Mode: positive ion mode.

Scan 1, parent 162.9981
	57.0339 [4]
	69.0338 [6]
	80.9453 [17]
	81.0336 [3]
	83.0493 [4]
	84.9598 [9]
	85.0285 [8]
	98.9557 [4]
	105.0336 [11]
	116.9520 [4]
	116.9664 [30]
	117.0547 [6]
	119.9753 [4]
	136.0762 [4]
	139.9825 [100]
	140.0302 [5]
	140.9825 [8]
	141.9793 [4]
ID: Likely inorganic or metal-containing ion. (p = 0.80). Eluted at 0.1 min.

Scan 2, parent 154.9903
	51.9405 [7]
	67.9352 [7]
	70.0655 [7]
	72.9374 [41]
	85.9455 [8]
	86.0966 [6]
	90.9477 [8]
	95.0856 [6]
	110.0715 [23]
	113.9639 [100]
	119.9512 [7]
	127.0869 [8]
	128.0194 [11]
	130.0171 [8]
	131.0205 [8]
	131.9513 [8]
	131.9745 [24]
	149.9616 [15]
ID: Likely inorganic or metal-containing ion. (p = 0.80). Eluted at 0.2 min.

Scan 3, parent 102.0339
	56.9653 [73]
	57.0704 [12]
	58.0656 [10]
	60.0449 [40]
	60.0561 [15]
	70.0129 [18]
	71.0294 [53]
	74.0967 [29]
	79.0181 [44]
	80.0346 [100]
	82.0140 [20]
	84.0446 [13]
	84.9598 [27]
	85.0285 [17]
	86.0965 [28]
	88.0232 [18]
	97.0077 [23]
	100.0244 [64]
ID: Unassigned. Eluted at 0.2 min.

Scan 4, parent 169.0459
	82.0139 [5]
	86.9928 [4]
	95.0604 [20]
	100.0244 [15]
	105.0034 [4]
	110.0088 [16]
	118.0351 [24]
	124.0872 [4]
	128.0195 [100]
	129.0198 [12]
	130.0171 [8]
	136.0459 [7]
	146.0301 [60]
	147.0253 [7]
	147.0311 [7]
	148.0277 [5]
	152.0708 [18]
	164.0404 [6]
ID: Likely magnesium adduct ion: MgC5H9N2O3+. This scan alone may not settle the call. (p = 0.91). Eluted at 0.2 min.

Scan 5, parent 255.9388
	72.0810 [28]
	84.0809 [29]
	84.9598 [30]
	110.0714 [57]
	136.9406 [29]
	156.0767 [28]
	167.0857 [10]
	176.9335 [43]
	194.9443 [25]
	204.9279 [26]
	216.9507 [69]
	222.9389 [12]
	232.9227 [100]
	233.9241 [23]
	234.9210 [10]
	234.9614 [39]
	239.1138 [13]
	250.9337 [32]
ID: Likely inorganic or metal-containing ion. (p = 0.80). Eluted at 0.2 min.

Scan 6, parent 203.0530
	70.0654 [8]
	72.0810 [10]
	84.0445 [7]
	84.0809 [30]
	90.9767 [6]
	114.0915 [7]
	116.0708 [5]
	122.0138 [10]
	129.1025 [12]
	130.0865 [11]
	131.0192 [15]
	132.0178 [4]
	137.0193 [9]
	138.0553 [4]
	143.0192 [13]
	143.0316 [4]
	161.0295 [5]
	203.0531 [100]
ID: Losses from the precursor: C2H4O2 to 143.0316. Fragments with one fitting formula: 138.0553 C7H8NO2+, 84.0445 C4H6NO+. Eluted at 0.2 min.

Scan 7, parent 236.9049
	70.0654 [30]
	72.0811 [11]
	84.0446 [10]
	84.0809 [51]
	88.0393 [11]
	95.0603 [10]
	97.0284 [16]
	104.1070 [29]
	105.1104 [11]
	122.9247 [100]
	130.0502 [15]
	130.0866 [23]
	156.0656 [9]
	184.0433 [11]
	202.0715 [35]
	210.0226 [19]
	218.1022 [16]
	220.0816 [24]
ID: No confident match or formula. Eluted at 0.2 min.

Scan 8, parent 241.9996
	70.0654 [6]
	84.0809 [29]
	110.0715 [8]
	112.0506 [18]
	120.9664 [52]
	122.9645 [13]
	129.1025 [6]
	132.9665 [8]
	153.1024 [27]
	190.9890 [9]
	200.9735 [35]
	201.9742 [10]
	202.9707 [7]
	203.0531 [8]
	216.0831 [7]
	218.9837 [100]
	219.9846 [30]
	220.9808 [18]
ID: Likely inorganic or metal-containing ion. (p = 0.80). Eluted at 0.2 min.

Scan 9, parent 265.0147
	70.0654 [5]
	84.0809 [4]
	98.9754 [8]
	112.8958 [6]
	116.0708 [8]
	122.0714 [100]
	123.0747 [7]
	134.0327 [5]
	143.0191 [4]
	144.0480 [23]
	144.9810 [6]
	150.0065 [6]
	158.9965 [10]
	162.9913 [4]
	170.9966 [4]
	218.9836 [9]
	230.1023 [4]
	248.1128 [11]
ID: Likely calcium adduct ion: CaC12H10O3Na+. This scan alone may not settle the call. (p = 0.66). Eluted at 0.2 min.

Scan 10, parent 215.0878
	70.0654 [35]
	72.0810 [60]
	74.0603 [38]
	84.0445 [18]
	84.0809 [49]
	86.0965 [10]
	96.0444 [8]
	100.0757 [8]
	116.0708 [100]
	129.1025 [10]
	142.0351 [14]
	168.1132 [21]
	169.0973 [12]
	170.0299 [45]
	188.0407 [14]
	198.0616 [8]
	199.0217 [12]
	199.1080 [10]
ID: Losses from the precursor: C2H7N to 170.0299. Tentative formulas, best first: C5H15N2O7+, score 0.18. Eluted at 0.3 min.

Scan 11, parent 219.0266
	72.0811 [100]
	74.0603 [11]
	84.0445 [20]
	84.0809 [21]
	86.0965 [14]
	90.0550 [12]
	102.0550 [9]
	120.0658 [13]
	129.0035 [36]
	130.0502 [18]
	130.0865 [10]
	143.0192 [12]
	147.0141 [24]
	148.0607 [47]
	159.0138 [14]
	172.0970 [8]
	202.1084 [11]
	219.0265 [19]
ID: Fragments with one fitting formula: 130.0502 C5H8NO3+, 102.0550 C4H8NO2+, 90.0550 C3H8NO2+, 84.0445 C4H6NO+, 74.0603 C3H8NO+. Eluted at 0.3 min.

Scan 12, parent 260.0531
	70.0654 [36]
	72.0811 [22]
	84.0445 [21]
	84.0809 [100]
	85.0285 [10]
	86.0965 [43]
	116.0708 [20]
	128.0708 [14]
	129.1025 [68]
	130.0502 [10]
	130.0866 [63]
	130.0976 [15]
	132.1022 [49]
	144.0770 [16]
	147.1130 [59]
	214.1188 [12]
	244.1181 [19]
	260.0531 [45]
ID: Best ion formula, uncertain: C8H15KNO6+. Another ion of the same compound would help confirm this. (p = 0.70). Eluted at 0.3 min.

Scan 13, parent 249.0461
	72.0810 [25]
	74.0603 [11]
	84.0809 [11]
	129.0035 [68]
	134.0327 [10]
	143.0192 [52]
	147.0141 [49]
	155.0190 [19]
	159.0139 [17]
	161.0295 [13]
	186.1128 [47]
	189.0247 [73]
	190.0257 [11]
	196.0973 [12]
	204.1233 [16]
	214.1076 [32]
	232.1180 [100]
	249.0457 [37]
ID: Losses from the precursor: C2H4O2 to 189.0247. Eluted at 0.3 min.

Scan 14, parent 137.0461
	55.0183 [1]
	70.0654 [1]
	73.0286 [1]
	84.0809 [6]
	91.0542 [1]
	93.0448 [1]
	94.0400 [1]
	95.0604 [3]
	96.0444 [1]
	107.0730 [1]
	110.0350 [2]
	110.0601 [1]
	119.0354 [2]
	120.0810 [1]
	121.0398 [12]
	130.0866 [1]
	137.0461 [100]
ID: Losses from the precursor: H2O to 119.0354, HCN to 110.0350. Composition C5H5N4O+; not identified further. Eluted at 0.3 min.

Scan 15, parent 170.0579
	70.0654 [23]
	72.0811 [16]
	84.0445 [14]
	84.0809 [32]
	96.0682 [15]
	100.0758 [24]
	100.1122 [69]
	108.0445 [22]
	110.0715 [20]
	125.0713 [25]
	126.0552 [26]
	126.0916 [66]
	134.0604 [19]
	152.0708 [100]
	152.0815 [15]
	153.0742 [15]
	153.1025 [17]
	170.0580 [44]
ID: Best ion formula, uncertain: C6H13KNO2+. Another ion of the same compound would help confirm this. Eluted at 0.3 min.
